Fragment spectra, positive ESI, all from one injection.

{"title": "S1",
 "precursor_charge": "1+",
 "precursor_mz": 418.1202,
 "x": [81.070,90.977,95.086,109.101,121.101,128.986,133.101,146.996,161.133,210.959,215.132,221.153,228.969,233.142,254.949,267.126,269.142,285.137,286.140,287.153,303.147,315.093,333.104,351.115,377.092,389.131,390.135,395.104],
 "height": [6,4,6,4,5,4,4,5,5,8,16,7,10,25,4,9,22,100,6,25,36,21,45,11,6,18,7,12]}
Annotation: Reads as metal adduct ion. Estimated probability 0.57. Retention time: 4.8 min.

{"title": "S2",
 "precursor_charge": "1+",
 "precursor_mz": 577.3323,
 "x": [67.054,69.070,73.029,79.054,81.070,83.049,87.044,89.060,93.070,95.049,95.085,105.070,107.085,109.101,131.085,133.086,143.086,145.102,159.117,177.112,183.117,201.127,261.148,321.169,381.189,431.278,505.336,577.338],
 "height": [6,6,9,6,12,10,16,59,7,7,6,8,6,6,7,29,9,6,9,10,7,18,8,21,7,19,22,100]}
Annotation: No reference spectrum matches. Formula candidates: C30H50NaO9+ (score 0.14, explains 100%). Fragments with one fitting formula: 159.117 C12H15+, 145.102 C11H13+, 143.086 C11H11+, 131.085 C10H11+, 109.101 C8H13+, 107.085 C8H11+, 105.070 C8H9+, 95.085 C7H11+, 95.049 C6H7O+, 93.070 C7H9+, 89.060 C4H9O2+, 87.044 C4H7O2+, 83.049 C5H7O+, 81.070 C6H9+, 79.054 C6H7+, 73.029 C3H5O2+, 69.070 C5H9+, 67.054 C5H7+. Commonly read as 89.060 (polyethylene glycol unit), though other structures fit. Retention time: 4.8 min.

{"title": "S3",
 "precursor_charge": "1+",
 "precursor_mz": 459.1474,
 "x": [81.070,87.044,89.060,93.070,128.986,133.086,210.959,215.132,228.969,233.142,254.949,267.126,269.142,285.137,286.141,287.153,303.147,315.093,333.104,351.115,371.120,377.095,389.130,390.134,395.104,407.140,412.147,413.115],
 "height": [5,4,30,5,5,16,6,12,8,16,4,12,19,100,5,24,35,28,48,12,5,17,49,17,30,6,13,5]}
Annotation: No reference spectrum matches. No confident formula. Fragments with one fitting formula: 89.060 C4H9O2+. Commonly read as 89.060 (polyethylene glycol unit), though other structures fit. Retention time: 4.8 min.

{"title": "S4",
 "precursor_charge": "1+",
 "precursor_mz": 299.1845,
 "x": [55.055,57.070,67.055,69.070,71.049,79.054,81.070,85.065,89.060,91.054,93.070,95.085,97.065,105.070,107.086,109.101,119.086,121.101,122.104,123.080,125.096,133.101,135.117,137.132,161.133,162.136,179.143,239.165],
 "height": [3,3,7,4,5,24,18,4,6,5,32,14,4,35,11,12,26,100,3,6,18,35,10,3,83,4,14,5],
 "label": ["","","C5H7+","C5H9+","C4H7O+","C6H7+","C6H9+","C5H9O+","C4H9O2+","C7H7+","C7H9+","C7H11+","C6H9O+","C8H9+","C8H11+","C8H13+","C9H11+","C9H13+","","C8H11O+","C8H13O+","","C10H15+","","C12H17+","","C12H19O+","C14H23O3+"]}
Annotation: C16H27O5+; most likely C16H26O5 as [M+H]+. No structure assigned. Estimated probability 0.75. Retention time: 4.8 min.

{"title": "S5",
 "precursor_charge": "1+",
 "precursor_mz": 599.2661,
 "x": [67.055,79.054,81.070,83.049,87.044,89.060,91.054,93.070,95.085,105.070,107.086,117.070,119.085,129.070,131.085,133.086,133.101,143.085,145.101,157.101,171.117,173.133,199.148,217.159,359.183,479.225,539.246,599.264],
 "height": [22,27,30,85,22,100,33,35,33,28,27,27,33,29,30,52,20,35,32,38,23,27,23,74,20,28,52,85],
 "label": ["C5H7+","C6H7+","C6H9+","C5H7O+","C4H7O2+","C4H9O2+","C7H7+","C7H9+","C7H11+","C8H9+","C8H11+","C9H9+","C9H11+","C10H9+","C10H11+","","","C11H11+","C11H13+","C12H13+","C13H15+","C13H17+","C15H19+","C15H21O+","C19H28NaO5+","C23H36NaO9+","C25H40NaO11+","C27H44NaO13+ (precursor)"]}
Annotation: Tentative composition C27H44NaO13+. This ion alone may not settle the call. Estimated probability 0.57. Retention time: 4.8 min.

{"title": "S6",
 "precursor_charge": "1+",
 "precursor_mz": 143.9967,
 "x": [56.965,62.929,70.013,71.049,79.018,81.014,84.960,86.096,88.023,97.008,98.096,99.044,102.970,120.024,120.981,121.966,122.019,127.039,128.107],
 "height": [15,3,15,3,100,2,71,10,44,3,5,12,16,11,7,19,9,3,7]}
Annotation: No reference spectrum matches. No confident formula. Fragments with one fitting formula: 79.018 C5H3O+. Retention time: 4.9 min.

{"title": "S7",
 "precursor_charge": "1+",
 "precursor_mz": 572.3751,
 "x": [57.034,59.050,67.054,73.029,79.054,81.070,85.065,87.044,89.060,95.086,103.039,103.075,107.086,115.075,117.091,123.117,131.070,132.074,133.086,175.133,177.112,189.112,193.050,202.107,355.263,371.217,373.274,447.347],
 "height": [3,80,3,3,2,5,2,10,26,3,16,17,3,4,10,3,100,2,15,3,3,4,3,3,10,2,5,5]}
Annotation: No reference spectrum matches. No confident formula. Fragments with one fitting formula: 131.070 C6H11O3+, 117.091 C6H13O2+, 103.075 C5H11O2+, 103.039 C4H7O3+, 89.060 C4H9O2+, 87.044 C4H7O2+, 81.070 C6H9+, 59.050 C3H7O+. Commonly read as 89.060 (polyethylene glycol unit), though other structures fit. Retention time: 4.9 min.

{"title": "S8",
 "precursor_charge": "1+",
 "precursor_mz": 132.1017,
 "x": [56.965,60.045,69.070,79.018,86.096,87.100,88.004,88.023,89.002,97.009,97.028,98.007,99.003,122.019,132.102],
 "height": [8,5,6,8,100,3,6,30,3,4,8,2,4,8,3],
 "label": ["","C2H6NO+","C5H9+","","C5H12N+","","","","","","","","","","C6H14NO2+ (precursor)"]}
Annotation: Tentatively Leucine, CC(C)CC(N)C(=O)O or a related isomer (C6H13NO2, [M+H]+). Class: Carboxylic acids and derivatives. Estimated probability 0.50. Retention time: 4.9 min.
Structure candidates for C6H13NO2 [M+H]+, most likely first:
  Leucine, CC(C)CC(N)C(=O)O (50%)
  Isoleucine, CCC(C)C(N)C(=O)O (8%)
  Norleucine, CCCCC(N)C(=O)O (3%)
  other (39%)

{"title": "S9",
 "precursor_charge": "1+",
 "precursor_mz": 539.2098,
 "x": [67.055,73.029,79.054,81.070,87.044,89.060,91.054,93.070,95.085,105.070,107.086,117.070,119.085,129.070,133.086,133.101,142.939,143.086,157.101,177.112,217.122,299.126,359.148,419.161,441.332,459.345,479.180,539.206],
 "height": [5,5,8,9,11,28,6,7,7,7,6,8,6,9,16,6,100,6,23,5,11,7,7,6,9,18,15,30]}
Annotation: Tentative composition C24H36NaO12+. Much of the strong signal is not assigned to this ion. Retention time: 4.9 min.

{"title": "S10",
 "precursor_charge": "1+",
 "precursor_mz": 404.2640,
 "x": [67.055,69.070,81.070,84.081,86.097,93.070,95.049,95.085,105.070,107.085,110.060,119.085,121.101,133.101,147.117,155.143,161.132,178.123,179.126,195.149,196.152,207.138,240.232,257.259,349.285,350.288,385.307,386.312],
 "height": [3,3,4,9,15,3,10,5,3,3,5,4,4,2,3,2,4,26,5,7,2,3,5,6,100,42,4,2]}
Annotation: Tentative composition C20H38NO7+. This scan alone may not settle the call. Much of the strong signal is not assigned to this ion. Retention time: 4.9 min.

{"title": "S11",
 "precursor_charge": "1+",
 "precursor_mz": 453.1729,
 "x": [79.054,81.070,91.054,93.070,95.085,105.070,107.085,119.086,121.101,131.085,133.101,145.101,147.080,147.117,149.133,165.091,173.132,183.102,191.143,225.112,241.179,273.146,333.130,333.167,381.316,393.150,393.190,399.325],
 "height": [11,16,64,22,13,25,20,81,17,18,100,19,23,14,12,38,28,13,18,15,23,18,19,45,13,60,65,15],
 "label": ["C6H7+","C6H9+","C7H7+","C7H9+","C7H11+","C8H9+","C8H11+","C9H11+","C9H13+","C10H11+","","C11H13+","C10H11O+","C11H15+","C11H17+","C10H13O2+","C13H17+","C10H15O3+","C13H19O+","C12H17O4+","C14H25O3+","C15H22NaO3+","C16H22NaO6+","C17H26NaO5+","","C18H26NaO8+","",""]}
Annotation: C20H30NaO10+; most likely C20H30O10 as [M+Na]+. No structure assigned. Estimated probability 0.83. Retention time: 4.9 min.
Structure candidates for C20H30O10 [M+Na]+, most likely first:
  CC(=O)OC(C)CC(CC(CC1CC(OC(C)=O)CC(=O)O1)OC(C)=O)OC(C)=O (22%)
  CC(=O)OCC1C(COC(C)=O)C(COC(C)=O)C(COC(C)=O)C1COC(C)=O (4%)
  other (74%)

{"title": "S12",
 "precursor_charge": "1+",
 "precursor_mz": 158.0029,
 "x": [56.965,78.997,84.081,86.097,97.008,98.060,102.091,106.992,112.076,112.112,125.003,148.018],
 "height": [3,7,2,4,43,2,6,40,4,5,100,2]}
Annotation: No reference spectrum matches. No confident formula. Retention time: 4.9 min.

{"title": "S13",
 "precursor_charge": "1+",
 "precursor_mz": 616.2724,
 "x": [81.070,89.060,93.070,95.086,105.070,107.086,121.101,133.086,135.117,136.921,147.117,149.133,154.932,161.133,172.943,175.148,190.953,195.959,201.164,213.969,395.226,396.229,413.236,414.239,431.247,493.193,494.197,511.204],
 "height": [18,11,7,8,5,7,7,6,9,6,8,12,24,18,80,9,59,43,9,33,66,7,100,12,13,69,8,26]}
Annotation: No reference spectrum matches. No confident formula. Fragments with one fitting formula: 161.133 C12H17+, 149.133 C11H17+, 147.117 C11H15+, 135.117 C10H15+, 121.101 C9H13+, 107.086 C8H11+, 105.070 C8H9+, 95.086 C7H11+, 93.070 C7H9+, 89.060 C4H9O2+, 81.070 C6H9+. Retention time: 4.9 min.

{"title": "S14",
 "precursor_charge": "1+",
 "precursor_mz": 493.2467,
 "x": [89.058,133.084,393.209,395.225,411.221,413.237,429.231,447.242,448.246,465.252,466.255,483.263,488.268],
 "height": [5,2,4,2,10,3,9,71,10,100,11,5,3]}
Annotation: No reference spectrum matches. No confident formula. Losses from the precursor: CO to 465.252, CH2O2 to 447.242. Retention time: 4.9 min.

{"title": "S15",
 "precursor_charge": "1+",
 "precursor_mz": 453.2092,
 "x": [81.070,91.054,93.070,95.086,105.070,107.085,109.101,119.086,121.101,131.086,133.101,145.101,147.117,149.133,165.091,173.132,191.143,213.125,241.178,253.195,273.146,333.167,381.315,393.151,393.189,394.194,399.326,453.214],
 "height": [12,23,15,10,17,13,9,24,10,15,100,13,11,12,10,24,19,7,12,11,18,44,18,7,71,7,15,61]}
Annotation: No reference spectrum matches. Formula candidates: C21H34NaO9+ (score 0.23, explains 88%). Losses from the precursor: C2H4O2 to 393.189, C6H12O6 to 273.146. Fragments with one fitting formula: 173.132 C13H17+, 149.133 C11H17+, 147.117 C11H15+, 145.101 C11H13+, 131.086 C10H11+, 121.101 C9H13+, 119.086 C9H11+, 109.101 C8H13+, 107.085 C8H11+, 105.070 C8H9+, 95.086 C7H11+, 93.070 C7H9+, 91.054 C7H7+, 81.070 C6H9+. Commonly read as 91.054 (benzyl or tropylium), though other structures fit. Retention time: 4.9 min.

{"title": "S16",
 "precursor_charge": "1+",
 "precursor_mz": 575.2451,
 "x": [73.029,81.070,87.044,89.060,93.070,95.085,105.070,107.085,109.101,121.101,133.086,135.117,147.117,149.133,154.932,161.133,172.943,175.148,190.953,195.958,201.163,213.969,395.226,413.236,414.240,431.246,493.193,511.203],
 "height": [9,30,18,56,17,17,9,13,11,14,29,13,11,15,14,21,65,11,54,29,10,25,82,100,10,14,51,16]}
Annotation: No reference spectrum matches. No confident formula. Fragments with one fitting formula: 161.133 C12H17+, 149.133 C11H17+, 147.117 C11H15+, 135.117 C10H15+, 121.101 C9H13+, 109.101 C8H13+, 107.085 C8H11+, 105.070 C8H9+, 95.085 C7H11+, 93.070 C7H9+, 89.060 C4H9O2+, 87.044 C4H7O2+, 81.070 C6H9+, 73.029 C3H5O2+. Commonly read as 89.060 (polyethylene glycol unit), though other structures fit. Retention time: 4.9 min.

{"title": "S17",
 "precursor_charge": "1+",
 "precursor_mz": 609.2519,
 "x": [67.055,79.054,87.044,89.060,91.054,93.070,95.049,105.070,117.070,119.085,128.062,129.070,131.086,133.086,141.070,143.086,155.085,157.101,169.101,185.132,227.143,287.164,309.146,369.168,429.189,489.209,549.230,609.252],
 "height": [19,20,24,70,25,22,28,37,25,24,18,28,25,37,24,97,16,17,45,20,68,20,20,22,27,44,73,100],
 "label": ["C5H7+","C6H7+","C4H7O2+","C4H9O2+","C7H7+","C7H9+","C6H7O+","C8H9+","C9H9+","C9H11+","C10H8+•","C10H9+","C10H11+","","C11H9+","C11H11+","C12H11+","C12H13+","C13H13+","C14H17+","C16H19O+","C18H23O3+","C18H22NaO3+","C20H26NaO5+","C22H30NaO7+","C24H34NaO9+","C26H38NaO11+","C28H42NaO13+ (precursor)"]}
Annotation: C28H42NaO13+; most likely C28H42O13 as [M+Na]+. No structure assigned. Estimated probability 0.83. Retention time: 4.9 min.

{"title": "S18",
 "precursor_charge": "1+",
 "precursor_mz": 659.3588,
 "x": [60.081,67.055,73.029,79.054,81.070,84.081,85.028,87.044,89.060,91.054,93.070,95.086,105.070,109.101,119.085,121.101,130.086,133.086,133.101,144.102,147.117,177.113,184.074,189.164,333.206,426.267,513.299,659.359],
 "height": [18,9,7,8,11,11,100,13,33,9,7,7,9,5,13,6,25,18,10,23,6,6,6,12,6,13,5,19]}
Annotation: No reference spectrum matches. No confident formula. Fragments with one fitting formula: 147.117 C11H15+, 144.102 C7H14NO2+, 130.086 C6H12NO2+, 121.101 C9H13+, 119.085 C9H11+, 109.101 C8H13+, 105.070 C8H9+, 95.086 C7H11+, 93.070 C7H9+, 91.054 C7H7+, 89.060 C4H9O2+, 87.044 C4H7O2+, 85.028 C4H5O2+, 84.081 C5H10N+, 81.070 C6H9+, 79.054 C6H7+, 73.029 C3H5O2+, 67.055 C5H7+, 60.081 C3H10N+. Commonly read as 89.060 (polyethylene glycol unit), 85.028 (the acylcarnitine marker), though other structures fit. Retention time: 4.9 min.

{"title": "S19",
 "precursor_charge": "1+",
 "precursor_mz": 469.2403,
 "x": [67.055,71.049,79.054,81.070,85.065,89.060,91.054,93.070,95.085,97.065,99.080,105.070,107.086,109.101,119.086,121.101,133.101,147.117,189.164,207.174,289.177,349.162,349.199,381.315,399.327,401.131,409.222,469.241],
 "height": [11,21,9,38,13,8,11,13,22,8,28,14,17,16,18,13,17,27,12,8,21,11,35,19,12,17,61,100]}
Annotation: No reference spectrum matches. Formula candidates: C22H38NaO9+ (score 0.16, explains 87%). Losses from the precursor: C6H12O6 to 289.177. Fragments with one fitting formula: 147.117 C11H15+, 121.101 C9H13+, 119.086 C9H11+, 109.101 C8H13+, 107.086 C8H11+, 105.070 C8H9+, 99.080 C6H11O+, 97.065 C6H9O+, 95.085 C7H11+, 93.070 C7H9+, 91.054 C7H7+, 89.060 C4H9O2+, 85.065 C5H9O+, 81.070 C6H9+, 79.054 C6H7+, 71.049 C4H7O+, 67.055 C5H7+. Commonly read as 91.054 (benzyl or tropylium), though other structures fit. Retention time: 4.9 min.

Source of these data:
Species: Homo sapiens
Mass spectrometer: Q Exactive
Study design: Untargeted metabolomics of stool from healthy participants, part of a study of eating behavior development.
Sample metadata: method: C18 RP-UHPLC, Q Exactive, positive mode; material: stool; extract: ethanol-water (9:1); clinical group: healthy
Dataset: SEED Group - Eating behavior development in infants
Keywords: Metabolomics
